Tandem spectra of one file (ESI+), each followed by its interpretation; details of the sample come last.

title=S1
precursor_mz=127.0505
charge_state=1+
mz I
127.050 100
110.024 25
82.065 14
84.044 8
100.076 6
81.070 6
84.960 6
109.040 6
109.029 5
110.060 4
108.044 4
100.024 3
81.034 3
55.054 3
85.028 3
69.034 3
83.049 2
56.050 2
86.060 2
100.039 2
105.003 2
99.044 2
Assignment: [M+H]+ of C5H6N2O2; best candidate, uncertain: Thymine, Cc1cnc(O)nc1O. tR 26 s.

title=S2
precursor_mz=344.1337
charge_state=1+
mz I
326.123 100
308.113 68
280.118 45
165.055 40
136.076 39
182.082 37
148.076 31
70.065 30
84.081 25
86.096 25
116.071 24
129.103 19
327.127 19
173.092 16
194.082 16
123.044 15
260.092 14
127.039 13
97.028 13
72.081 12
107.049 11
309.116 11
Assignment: [M+H]+ of C15H21NO8; probably N-Fructosyl tyrosine, O=C(O)C(Cc1ccc(O)cc1)NCC1(O)OC(CO)C(O)C1O or a near isomer. tR 23 s.
Chance of each structure for C15H21NO8 [M+H]+: N-Fructosyl tyrosine, O=C(O)C(Cc1ccc(O)cc1)NCC1(O)OC(CO)C(O)C1O 0.27; N-(1-deoxy-fructopyranos-1-yl)-tyrosine betaine, O=C(O)C(Cc1ccc(O)cc1)NCC1(O)OCC(O)C(O)C1O 0.15; O=C(O)C(Cc1ccc(O)cc1)NCC(=O)C(O)C(O)C(O)CO 0.03; not listed 0.55

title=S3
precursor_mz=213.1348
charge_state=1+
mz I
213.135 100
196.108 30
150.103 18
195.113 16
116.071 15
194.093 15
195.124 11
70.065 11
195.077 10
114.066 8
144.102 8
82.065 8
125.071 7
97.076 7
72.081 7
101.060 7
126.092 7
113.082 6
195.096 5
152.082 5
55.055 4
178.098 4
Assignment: C9H17N4O2+; most likely C9H16N4O2 as [M+H]+. No structure assigned. tR 25 s.

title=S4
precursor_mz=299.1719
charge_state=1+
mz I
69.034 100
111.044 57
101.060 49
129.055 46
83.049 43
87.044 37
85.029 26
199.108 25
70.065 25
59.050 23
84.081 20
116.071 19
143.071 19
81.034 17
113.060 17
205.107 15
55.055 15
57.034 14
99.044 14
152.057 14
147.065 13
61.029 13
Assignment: Ranked ion formulas (unconfirmed): C13H23N4O4+ 0.10. Low-mass fragments fit 111.044 C6H7O2+, 101.060 C5H9O2+, 87.044 C4H7O2+, 85.029 C4H5O2+, 83.049 C5H7O+, 70.065 C4H8N+, 69.034 C4H5O+, 59.050 C3H7O+. tR 27 s.

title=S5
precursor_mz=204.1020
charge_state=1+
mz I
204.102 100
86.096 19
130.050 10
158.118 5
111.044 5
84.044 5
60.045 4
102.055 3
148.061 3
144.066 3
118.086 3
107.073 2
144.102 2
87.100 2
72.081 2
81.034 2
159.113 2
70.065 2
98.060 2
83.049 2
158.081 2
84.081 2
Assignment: Tentative composition C12H14NO2+. This scan alone may not settle the call. tR 24 s.

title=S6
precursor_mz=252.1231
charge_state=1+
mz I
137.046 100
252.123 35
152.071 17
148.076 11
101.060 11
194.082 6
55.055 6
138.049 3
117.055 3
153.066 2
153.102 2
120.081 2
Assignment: Composition C13H18NO4+; not identified further. This scan alone may not settle the call. tR 25 s.

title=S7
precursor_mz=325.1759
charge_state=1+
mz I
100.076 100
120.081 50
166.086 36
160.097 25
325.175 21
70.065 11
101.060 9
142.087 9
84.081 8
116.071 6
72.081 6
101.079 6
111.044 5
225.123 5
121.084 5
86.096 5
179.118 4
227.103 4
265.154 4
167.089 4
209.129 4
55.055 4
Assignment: Tentative composition C16H25N2O5+. The call may need more than this one scan. tR 33 s.

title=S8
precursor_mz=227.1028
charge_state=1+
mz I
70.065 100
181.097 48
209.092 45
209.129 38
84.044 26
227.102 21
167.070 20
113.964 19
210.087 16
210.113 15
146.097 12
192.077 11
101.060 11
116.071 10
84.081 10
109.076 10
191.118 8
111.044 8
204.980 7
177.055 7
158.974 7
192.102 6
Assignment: [M+H]+ of C10H14N2O4; probably Cyclo(Pro-Glu), O=C(O)CCC1NC(=O)C2CCCN2C1=O or a near isomer. tR 30 s.
Chance of each structure for C10H14N2O4 [M+H]+: Cyclo(Pro-Glu), O=C(O)CCC1NC(=O)C2CCCN2C1=O 0.71; not listed 0.29

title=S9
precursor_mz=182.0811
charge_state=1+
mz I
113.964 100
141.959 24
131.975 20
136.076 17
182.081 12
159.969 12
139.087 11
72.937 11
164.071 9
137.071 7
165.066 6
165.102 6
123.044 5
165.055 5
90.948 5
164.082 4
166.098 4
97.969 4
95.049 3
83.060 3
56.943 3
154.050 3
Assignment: C9H12NO3+; most likely C9H11NO3 as [M+H]+. No structure assigned. Some main peaks are unassigned, so the spectrum may be mixed. tR 33 s.

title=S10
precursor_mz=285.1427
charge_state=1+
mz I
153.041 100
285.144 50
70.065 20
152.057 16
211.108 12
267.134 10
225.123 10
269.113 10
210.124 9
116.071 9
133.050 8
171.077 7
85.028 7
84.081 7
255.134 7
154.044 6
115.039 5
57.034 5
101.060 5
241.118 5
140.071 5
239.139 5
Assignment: Tentative composition C11H22N2NaO5+. Another ion of the same compound would help confirm this. tR 25 s.

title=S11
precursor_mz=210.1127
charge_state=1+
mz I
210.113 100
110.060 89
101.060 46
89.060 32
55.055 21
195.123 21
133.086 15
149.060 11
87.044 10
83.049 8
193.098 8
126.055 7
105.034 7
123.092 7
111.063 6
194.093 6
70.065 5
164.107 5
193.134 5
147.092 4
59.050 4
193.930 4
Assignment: Composition C11H16NO3+; not identified further. This scan alone may not settle the call. tR 32 s.

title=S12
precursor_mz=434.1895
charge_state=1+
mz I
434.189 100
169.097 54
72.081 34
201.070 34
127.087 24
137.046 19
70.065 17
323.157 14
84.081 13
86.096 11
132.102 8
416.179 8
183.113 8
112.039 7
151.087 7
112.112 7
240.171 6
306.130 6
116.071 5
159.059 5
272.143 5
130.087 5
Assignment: C17H32N5O4S2+; most likely C17H31N5O4S2 as [M+H]+. No structure assigned. tR 25 s.

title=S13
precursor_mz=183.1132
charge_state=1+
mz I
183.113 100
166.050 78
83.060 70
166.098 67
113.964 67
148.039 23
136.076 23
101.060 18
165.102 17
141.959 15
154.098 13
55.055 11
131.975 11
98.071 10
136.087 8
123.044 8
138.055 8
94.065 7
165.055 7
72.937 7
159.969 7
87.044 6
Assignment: Composition C9H15N2O2+; not identified further. This scan alone may not settle the call. tR 27 s.

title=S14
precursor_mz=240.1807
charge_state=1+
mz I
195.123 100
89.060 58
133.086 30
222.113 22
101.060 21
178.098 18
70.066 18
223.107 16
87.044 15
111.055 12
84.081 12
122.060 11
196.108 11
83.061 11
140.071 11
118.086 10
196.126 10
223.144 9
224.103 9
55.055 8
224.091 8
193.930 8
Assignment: Tentative composition C10H26NO5+. tR 33 s.
Chance of each structure for C10H22O5 [M+NH4]+: 3,6,9,12-Tetraoxatetradecan-1-ol, CCOCCOCCOCCOCCO 0.11; not listed 0.89

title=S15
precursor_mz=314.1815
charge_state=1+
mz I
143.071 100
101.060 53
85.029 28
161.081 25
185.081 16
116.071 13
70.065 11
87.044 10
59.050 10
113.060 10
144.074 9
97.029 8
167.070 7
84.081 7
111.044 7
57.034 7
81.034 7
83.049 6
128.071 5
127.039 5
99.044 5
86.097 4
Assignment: C12H28NO8+; most likely C12H24O8 as [M+NH4]+. No structure assigned. tR 27 s.

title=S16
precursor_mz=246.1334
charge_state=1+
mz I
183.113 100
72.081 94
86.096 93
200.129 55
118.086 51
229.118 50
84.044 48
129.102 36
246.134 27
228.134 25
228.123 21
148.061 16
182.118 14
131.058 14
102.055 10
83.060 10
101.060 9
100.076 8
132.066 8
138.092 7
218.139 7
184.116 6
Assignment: Composition C11H20NO5+; not identified further. tR 22 s.

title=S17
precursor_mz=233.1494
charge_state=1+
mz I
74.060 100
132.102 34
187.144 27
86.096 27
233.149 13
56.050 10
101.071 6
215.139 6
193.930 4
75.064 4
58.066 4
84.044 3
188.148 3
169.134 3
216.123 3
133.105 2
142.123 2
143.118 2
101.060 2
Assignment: C10H21N2O4+; most likely C10H20N2O4 as [M+H]+. No structure assigned. tR 32 s.
Chance of each structure for C10H20N2O4 [M+H]+: Threonylleucine, CC(C)CC(NC(=O)C(N)C(C)O)C(=O)O 0.30; Thr-Ile, CCC(C)C(NC(=O)C(N)C(C)O)C(=O)O 0.10; not listed 0.60

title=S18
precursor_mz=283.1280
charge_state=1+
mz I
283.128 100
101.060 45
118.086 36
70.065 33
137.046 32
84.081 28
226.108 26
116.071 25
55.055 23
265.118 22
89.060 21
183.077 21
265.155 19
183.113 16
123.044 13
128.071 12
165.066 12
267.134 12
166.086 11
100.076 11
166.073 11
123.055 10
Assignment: Ranked ion formulas (unconfirmed): C13H19N2O5+ 0.46. Losses from the precursor: H2O to 265.118. Low-mass fragments fit 137.046 C5H5N4O+, 118.086 C5H12NO2+, 116.071 C5H10NO2+, 101.060 C5H9O2+, 89.060 C4H9O2+, 84.081 C5H10N+, 70.065 C4H8N+, 55.055 C4H7+. tR 35 s.

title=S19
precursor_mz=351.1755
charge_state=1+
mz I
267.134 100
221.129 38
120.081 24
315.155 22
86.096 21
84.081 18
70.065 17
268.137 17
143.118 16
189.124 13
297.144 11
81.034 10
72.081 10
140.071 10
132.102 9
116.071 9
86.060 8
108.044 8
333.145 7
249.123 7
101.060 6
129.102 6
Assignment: C14H27N2O8+; most likely C14H26N2O8 as [M+H]+. No structure assigned. tR 35 s.
Chance of each structure for C14H26N2O8 [M+H]+: CC(C)CC(NC(=O)CNCC(=O)C(O)C(O)C(O)CO)C(=O)O (in silico) 0.10; CCC(C)C(NC(=O)CNCC(=O)C(O)C(O)C(O)CO)C(=O)O (in silico) 0.03; not listed 0.87

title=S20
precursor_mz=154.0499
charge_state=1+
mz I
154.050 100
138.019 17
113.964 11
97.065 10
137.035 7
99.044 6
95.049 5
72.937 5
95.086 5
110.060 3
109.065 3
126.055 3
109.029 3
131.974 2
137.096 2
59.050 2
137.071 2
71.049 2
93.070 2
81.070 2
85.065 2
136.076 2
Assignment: Tentative composition C7H8NO3+. This scan alone may not settle the call. tR 33 s.

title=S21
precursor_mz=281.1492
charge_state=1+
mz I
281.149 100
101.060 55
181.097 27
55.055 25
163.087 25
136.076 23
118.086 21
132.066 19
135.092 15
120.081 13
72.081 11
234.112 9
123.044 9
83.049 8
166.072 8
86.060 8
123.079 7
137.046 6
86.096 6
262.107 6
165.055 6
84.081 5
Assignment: Tentatively Val-Tyr, CC(C)C(N)C(=O)NC(Cc1ccc(O)cc1)C(=O)O or a related isomer (C14H20N2O4, [M+H]+). This scan alone may not settle the call. tR 35 s.

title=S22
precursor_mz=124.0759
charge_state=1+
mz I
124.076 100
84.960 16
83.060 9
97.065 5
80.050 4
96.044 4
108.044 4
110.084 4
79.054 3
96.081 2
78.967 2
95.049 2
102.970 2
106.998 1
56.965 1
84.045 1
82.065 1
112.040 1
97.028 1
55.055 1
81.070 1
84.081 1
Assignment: Composition C7H10NO+; not identified further. This scan alone may not settle the call. tR 24 s.

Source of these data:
Species: Homo sapiens
Mass spectrometer: Q Exactive
Study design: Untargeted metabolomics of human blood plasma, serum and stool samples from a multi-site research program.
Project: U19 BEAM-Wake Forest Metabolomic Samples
Tags: Serum, Plasma, Fecal
